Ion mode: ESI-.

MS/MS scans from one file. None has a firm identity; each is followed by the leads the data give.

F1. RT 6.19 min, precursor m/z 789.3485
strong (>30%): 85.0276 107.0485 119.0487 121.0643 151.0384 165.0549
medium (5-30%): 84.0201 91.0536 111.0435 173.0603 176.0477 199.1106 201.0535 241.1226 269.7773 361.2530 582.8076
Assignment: Tentative composition C44H53O13-. A better scan would help confirm this. Much of the strong signal is not assigned to this ion.

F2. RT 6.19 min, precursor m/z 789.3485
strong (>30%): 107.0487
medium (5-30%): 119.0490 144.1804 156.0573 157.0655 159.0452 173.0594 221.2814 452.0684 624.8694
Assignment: Tentative composition C44H53O13-. A better scan would help confirm this. Much of the strong signal is not assigned to this ion.

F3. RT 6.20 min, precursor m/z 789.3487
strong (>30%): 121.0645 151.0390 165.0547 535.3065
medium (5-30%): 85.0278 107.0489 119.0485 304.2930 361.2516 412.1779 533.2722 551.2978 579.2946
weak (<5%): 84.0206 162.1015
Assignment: Tentative composition C44H53O13-. A better scan would help confirm this.

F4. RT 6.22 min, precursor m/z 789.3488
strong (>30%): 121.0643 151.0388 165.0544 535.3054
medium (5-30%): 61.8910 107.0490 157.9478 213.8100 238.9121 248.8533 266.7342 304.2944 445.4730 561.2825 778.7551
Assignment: Tentative composition C44H53O13-. A better scan would help confirm this.

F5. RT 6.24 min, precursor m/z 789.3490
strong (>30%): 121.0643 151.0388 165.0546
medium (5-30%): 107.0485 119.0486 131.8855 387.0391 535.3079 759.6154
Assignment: Tentative composition C44H53O13-. A better scan would help confirm this.

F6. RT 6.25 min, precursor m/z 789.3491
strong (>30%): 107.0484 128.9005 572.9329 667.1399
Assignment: Tentative composition C44H53O13-. A better scan would help confirm this. Much of the strong signal is not assigned to this ion.

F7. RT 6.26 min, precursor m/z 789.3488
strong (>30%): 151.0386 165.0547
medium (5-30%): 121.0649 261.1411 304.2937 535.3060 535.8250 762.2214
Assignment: Tentative composition C44H53O13-. A better scan would help confirm this.

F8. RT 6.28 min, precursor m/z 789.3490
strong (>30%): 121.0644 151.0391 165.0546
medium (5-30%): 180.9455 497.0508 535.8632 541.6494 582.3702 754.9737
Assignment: Tentative composition C44H53O13-. Much of the strong signal is not assigned to this ion.

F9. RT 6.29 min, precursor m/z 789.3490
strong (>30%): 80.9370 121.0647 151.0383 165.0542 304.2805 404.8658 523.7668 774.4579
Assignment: Tentative composition C44H53O13-. A better scan would help confirm this. Much of the strong signal is not assigned to this ion.

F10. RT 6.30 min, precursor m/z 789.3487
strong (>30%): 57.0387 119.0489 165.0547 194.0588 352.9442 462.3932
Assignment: Tentative composition C44H53O13-. A better scan would help confirm this.

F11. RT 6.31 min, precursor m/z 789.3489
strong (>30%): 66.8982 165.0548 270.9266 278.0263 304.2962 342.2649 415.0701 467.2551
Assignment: Tentative composition C44H53O13-. A better scan would help confirm this.

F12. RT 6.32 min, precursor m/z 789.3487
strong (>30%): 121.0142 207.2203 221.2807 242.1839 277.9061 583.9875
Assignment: Tentative composition C44H53O13-. A better scan would help confirm this. Much of the strong signal is not assigned to this ion.

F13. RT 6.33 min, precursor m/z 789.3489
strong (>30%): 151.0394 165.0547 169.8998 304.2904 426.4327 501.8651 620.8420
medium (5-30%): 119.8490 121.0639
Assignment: Tentative composition C44H53O13-. A better scan would help confirm this. Much of the strong signal is not assigned to this ion.

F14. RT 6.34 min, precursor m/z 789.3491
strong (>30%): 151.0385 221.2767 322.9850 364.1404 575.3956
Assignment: Tentative composition C44H53O13-. A better scan would help confirm this. Much of the strong signal is not assigned to this ion.

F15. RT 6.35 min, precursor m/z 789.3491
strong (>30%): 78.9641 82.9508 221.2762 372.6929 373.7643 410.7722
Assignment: Tentative composition C44H53O13-. A better scan would help confirm this. Much of the strong signal is not assigned to this ion.

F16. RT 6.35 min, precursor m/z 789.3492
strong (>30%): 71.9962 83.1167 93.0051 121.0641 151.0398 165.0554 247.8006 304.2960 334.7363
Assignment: [M-H]- of C44H54O13; best candidate, uncertain: COc1cccc(C)c1C(=O)OC1C(O)CC(OC2CCCC3C2C=CC2CCCCC=CC4C=C(C(=O)O)C(C)CC45OC(=O)C(=C5O)OC(=O)C23C)OC1C. Much of the strong signal is not assigned to this ion.
